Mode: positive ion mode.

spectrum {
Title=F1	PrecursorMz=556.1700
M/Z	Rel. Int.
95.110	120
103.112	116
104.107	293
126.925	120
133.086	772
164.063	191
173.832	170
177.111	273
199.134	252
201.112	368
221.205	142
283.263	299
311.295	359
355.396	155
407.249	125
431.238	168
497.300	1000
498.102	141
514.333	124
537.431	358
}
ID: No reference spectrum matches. Formula: undetermined. Fragments with one fitting formula: 133.086 C6H13O3+, 104.107 C5H14NO+. Commonly read as 133.086 (polyethylene glycol unit), 104.107 (choline), though other structures fit. RT = 529 s

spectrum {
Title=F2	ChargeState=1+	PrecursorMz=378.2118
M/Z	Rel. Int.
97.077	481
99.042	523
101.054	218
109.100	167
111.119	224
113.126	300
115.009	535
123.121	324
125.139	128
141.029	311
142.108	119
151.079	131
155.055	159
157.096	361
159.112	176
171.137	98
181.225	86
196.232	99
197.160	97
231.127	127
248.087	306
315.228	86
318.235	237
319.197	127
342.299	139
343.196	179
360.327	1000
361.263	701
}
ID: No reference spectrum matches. Formula: undetermined. Fragments with one fitting formula: 142.108 C5H12N5+, 141.029 C5H5N2O3+. RT = 541 s

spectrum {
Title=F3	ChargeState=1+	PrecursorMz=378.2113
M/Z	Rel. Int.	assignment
95.086	239	C7H11+
97.064	906	C6H9O+
99.044	1000	C5H7O2+
101.060	501	C5H9O2+
101.083	211
104.963	243
111.080	318	C7H11O+
113.059	531	C6H9O2+
115.075	569	C6H11O2+
123.080	482	C8H11O+
124.082	246
127.827	213
131.069	369	C6H11O3+
141.091	633	C8H13O2+
142.100	584
143.000	213
179.878	279
243.865	293
299.756	263
308.740	225
340.282	208
340.306	214
360.259	261
}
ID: Best ion formula, uncertain: C17H32NO8+. The call may need more than this one scan. RT = 554 s

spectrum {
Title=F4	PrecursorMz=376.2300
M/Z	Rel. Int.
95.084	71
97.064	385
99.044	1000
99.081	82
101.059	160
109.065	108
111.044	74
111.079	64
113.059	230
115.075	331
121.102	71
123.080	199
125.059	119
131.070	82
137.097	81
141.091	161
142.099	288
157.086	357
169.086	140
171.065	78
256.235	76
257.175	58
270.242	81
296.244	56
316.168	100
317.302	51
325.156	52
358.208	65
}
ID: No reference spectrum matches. Candidate ion formulas, none certain: C16H35NNaO7+ 0.82. If right, neutral C16H35NO7, [M+Na]+. Assuming C16H35NNaO7+: assigned ions: 257.175 C14H25O4+, 171.065 C8H11O4+, 169.086 C9H13O3+, 157.086 C8H13O3+, 141.091 C8H13O2+, 137.097 C9H13O+, 131.070 C6H11O3+, 125.059 C7H9O2+, 123.080 C8H11O+, 121.102 C9H13+, 115.075 C6H11O2+, 113.059 C6H9O2+, 111.079 C7H11O+, 111.044 C6H7O2+, 109.065 C7H9O+, 101.059 C5H9O2+, 99.081 C6H11O+, 99.044 C5H7O2+, 97.064 C6H9O+. RT = 545 s

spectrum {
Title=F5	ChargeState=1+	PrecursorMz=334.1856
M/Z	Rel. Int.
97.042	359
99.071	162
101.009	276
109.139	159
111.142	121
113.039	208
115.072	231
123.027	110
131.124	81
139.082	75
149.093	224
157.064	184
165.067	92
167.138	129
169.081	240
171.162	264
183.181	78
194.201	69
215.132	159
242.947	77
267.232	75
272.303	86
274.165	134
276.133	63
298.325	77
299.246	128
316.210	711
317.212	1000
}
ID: The ion is C15H28NO7+. This scan alone may not settle the call. RT = 528 s

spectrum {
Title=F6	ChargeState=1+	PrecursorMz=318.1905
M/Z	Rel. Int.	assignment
95.085	58	C7H11+
97.064	384	C6H9O+
99.044	1000	C5H7O2+
101.059	151	C5H9O2+
109.064	44	C7H9O+
109.101	31
111.044	34
111.080	40
113.059	111	C6H9O2+
115.075	358	C6H11O2+
123.080	91	C8H11O+
125.060	34
127.075	33
137.095	35
139.075	23
141.091	79	C8H13O2+
142.099	35
143.071	40
145.050	56	C6H9O4+
157.086	350	C8H13O3+
165.092	38
167.106	32
169.086	73	C9H13O3+
199.131	26
203.092	26
313.807	26
315.982	22
318.188	51	C15H28NO6+ (precursor)
}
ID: Ion C15H28NO6+, likely [M+NH4]+ of C15H24O6; structure open. RT = 544 s.
Structure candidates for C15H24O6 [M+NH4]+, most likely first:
  11% CC=COC1C(C2COC(C)(C)O2)OC2OC(C)(C)OC21
  89% other

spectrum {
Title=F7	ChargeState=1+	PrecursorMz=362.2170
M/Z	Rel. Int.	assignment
95.085	213	C7H11+
97.064	968	C6H9O+
98.015	99
99.044	1000	C5H7O2+
101.060	453	C5H9O2+
109.101	225	C8H13+
111.043	121	C6H7O2+
111.080	253	C7H11O+
113.060	590	C6H9O2+
115.075	522	C6H11O2+
123.080	264	C8H11O+
127.077	128
131.071	248	C6H11O3+
132.139	180
133.141	159
141.093	191
153.088	115
157.086	395	C8H13O3+
242.723	128
284.120	118
}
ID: Ion C17H32NO7+, likely [M+NH4]+ of C17H28O7; structure open. RT = 542 s

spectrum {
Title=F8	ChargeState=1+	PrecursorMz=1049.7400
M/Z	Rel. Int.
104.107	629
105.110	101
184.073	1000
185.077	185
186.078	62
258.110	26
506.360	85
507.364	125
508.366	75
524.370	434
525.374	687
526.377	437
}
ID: Best ion formula, uncertain: C52H109N2O14P2+. What was isolated is the M+2 isotope of that ion. RT = 552 s

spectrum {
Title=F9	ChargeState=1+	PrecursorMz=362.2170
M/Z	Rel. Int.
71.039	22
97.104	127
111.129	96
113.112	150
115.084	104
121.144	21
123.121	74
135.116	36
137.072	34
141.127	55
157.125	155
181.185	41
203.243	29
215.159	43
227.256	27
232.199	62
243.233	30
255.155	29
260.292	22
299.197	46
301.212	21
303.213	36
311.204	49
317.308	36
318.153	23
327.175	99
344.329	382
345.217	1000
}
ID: The ion is C17H32NO7+. This scan alone may not settle the call. RT = 542 s

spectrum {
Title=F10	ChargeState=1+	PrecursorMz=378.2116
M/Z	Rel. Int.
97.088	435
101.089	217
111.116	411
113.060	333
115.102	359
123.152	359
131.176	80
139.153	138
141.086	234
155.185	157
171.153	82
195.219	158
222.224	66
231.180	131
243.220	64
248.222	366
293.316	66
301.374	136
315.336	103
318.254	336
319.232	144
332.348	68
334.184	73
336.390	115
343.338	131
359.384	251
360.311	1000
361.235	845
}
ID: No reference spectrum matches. Formula: undetermined. Fragments with one fitting formula: 113.060 C6H9O2+, 111.116 C8H15+. RT = 532 s

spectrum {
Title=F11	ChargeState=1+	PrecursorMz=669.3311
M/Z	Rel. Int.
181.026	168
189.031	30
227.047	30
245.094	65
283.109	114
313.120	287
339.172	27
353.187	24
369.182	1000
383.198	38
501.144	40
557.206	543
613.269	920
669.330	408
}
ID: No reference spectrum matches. Candidate ion formulas, none certain: C41H46N2NaO5+ 0.09. Neutral losses: C4H8 to 613.269. RT = 539 s

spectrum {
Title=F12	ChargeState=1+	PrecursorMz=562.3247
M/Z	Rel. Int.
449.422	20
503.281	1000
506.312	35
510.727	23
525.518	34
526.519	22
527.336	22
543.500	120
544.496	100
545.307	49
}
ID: The ion is C26H54KNO7P+. This scan alone may not settle the call. RT = 554 s

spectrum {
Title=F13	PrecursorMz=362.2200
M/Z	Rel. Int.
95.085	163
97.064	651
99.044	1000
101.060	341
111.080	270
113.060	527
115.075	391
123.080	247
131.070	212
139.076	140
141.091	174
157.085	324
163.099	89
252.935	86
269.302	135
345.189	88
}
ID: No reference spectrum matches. Formula: undetermined. Fragments with one fitting formula: 141.091 C8H13O2+, 131.070 C6H11O3+, 115.075 C6H11O2+, 113.060 C6H9O2+, 101.060 C5H9O2+, 99.044 C5H7O2+, 97.064 C6H9O+, 95.085 C7H11+. RT = 560 s

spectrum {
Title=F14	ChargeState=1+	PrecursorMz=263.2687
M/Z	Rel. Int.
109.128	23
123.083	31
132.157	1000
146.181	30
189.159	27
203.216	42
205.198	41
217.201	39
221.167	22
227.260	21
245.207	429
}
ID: Best ion formula, uncertain: C14H35N2O2+. This scan alone may not settle the call. Some main peaks are unassigned, so the spectrum may be mixed. RT = 547 s

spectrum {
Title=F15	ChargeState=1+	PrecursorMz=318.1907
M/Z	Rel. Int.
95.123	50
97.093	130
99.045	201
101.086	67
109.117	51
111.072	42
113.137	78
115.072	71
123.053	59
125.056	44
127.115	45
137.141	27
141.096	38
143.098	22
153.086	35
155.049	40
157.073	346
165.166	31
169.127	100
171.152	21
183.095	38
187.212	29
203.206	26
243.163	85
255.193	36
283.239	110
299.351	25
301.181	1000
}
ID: The ion is C15H28NO6+. This scan alone may not settle the call. Some main peaks are unassigned, so the spectrum may be mixed. RT = 534 s

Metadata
Acquired on: LTQ Velos ETD
Study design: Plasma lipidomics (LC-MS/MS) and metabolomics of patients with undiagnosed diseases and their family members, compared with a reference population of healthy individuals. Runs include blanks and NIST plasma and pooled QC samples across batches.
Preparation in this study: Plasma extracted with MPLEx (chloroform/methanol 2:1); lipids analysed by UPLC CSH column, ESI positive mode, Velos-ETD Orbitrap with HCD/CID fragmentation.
Method: LC-MS/MS lipidomics, positive mode
Run type: pooled QC
Data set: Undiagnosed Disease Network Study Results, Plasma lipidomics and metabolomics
